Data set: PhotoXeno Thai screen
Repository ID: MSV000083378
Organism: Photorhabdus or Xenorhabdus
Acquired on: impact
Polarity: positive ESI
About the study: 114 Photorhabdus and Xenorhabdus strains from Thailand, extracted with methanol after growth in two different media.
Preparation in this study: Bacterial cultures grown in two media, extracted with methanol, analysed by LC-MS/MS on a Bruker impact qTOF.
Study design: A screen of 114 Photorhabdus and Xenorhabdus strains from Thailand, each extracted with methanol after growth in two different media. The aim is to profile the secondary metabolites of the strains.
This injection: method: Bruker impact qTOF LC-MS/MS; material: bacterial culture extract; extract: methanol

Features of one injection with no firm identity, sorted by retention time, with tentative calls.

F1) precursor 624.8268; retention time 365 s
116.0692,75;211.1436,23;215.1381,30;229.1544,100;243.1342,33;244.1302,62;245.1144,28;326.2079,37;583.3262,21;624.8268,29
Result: By mass alone: 116.0692 C5H10NO2+. No confident formula. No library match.

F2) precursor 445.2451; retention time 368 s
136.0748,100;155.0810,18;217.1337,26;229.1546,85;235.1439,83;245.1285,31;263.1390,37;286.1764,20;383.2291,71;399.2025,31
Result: Losses from the precursor: C2H6O to 399.2025. Tentative formulas, best first: C28H33N2O3+ 0.46. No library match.

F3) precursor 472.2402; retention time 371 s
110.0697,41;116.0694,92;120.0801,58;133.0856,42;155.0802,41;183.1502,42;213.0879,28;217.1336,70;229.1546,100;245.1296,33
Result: Ion formula probably C25H34N3O6+. The call may need more than this one scan. Estimated probability 0.58.
Peak formulas, by exact mass: 217.1336 C13H17N2O+ | 155.0802 C7H11N2O2+ | 116.0694 C5H10NO2+ | 110.0697 C5H8N3+

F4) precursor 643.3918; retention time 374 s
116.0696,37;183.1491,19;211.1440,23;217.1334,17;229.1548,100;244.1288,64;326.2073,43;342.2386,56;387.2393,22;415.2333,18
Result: By mass alone: 116.0696 C5H10NO2+. No confident formula. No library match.

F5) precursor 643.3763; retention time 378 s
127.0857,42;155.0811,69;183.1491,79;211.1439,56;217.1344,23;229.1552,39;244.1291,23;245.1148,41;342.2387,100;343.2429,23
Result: [M+H]+ of C33H50N6O7; a weak lead is CCC(C)C(NC(=O)C1CCCN1C(=O)C(Cc1ccccc1)NC(=O)C1CCCN1C(=O)CN)C(=O)NC(CC(C)C)C(=O)O or something close to it. Likely class: Polypeptides. Estimated probability 0.50.
Chance of each structure for C33H50N6O7 [M+H]+: CCC(C)C(NC(=O)C1CCCN1C(=O)C(Cc1ccccc1)NC(=O)C1CCCN1C(=O)CN)C(=O)NC(CC(C)C)C(=O)O: 10% | CCC(C)C(NC(=O)C(NC(=O)C1CCCN1C(=O)C(Cc1ccccc1)NC(=O)C1CCCN1C(=O)CN)C(C)CC)C(=O)O: 8% | none of these: 82%
Peak formulas, by exact mass: 217.1344 C13H17N2O+ | 211.1439 C11H19N2O2+ | 155.0811 C7H11N2O2+ | 127.0857 C6H11N2O+

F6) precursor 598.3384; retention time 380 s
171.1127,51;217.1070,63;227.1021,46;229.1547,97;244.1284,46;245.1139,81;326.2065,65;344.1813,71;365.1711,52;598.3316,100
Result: No confident formula. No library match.

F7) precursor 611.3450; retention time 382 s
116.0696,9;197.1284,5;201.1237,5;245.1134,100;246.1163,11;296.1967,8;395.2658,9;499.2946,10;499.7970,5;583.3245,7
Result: By mass alone: 116.0696 C5H10NO2+. No confident formula. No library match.

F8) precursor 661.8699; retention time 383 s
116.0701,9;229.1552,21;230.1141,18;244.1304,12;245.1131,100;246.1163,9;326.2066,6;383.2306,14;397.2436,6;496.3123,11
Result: By mass alone: 116.0701 C5H10NO2+. No confident formula. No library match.

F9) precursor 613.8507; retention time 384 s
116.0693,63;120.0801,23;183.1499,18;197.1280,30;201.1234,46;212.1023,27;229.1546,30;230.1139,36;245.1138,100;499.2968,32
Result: By mass alone: 116.0693 C5H10NO2+. No confident formula. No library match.

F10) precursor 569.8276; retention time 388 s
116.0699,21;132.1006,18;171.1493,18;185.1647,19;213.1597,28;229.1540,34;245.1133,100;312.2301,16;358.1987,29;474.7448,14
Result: By mass alone: 116.0699 C5H10NO2+. No confident formula. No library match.

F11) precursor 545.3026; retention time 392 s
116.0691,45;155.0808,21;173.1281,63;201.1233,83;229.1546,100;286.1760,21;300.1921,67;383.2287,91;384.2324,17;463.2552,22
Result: By mass alone: 116.0691 C5H10NO2+. Tentative formulas, best first: C26H45N2O10+ 0.08. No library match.

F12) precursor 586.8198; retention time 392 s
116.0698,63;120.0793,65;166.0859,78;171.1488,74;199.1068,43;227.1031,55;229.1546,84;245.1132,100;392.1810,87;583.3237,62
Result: By mass alone: 116.0698 C5H10NO2+. No confident formula. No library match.

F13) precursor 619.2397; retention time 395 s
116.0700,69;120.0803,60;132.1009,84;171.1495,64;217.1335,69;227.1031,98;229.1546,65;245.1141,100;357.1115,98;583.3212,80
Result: By mass alone: 116.0700 C5H10NO2+. No confident formula. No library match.

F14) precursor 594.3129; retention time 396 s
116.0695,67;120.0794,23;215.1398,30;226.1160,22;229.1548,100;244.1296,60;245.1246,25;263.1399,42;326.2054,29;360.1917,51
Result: By mass alone: 116.0695 C5H10NO2+. No confident formula. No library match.

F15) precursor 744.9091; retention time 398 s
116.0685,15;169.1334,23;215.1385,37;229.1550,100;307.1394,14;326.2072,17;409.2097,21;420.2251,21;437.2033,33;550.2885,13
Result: By mass alone: 116.0685 C5H10NO2+. No confident formula. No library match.

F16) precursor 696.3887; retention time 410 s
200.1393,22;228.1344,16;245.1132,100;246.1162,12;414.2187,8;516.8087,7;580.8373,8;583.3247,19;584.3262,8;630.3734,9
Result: No confident formula. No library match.

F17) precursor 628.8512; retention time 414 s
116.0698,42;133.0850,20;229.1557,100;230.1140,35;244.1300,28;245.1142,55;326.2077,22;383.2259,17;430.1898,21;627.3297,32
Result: By mass alone: 116.0698 C5H10NO2+. No confident formula. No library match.

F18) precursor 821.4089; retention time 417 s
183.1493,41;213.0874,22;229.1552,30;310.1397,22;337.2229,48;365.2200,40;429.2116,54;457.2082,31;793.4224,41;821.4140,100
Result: Ion C41H57N8O10+, likely [M+H]+ of C41H56N8O10; structure open. Estimated probability 0.78.
Peak formulas, by exact mass: 821.4140 precursor | 793.4224 C40H57N8O9+ (CO lost)

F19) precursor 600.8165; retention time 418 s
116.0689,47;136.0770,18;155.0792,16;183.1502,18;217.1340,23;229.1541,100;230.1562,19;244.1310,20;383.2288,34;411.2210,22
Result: By mass alone: 116.0689 C5H10NO2+. No confident formula. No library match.

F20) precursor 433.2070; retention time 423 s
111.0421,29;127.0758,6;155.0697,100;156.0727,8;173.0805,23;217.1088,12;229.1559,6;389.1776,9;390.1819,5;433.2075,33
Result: [M+H]+ of C20H32O10; best candidate, uncertain: 1,4,7,14,17,20-hexaoxacyclohexacosane-8,13,21,26-tetrone, O=C1CCCCC(=O)OCCOCCOC(=O)CCCCC(=O)OCCOCCO1. Likely class: Carboxylic acids and derivatives. Estimated probability 0.63.
Chance of each structure for C20H32O10 [M+H]+: 1,4,7,14,17,20-hexaoxacyclohexacosane-8,13,21,26-tetrone, O=C1CCCCC(=O)OCCOCCOC(=O)CCCCC(=O)OCCOCCO1: 63% | none of these: 37%
Peak formulas, by exact mass: 433.2075 precursor | 389.1776 C18H29O9+ (C2H4O lost) | 173.0805 C8H13O4+ | 155.0697 C8H11O3+ | 127.0758 C7H11O2+ | 111.0421 C6H7O2+

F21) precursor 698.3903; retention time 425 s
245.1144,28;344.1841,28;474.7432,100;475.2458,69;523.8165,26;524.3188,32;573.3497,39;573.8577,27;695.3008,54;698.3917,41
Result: No confident formula. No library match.

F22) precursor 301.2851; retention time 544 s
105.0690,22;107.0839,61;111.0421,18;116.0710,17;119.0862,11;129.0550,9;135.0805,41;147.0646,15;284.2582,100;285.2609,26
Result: Losses from the precursor: NH3 to 284.2582. Tentative formulas, best first: C17H37N2O2+ 0.67. If right, neutral C17H36N2O2, [M+H]+. Under C17H37N2O2+: fragments: 284.2582 C17H34NO2+, 135.0805 C9H11O+, 119.0862 C9H11+, 116.0710 C5H10NO2+, 111.0421 C6H7O2+, 107.0839 C8H11+, 105.0690 C8H9+. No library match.

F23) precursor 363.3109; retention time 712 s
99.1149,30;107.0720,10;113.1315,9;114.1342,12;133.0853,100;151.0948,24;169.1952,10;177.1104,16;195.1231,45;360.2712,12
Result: [M+H]+ of C20H42O5; a weak lead is 3,6,9,12-Tetraoxatetracosan-1-ol, CCCCCCCCCCCCOCCOCCOCCOCCO or something close to it. Estimated probability 0.58.
Chance of each structure for C20H42O5 [M+H]+: 3,6,9,12-Tetraoxatetracosan-1-ol, CCCCCCCCCCCCOCCOCCOCCOCCO: 21% | none of these: 79%
Peak formulas, by exact mass: 195.1231 C8H19O5+ | 169.1952 C12H25+ | 151.0948 C6H15O4+ | 113.1315 C8H17+ | 99.1149 C7H15+
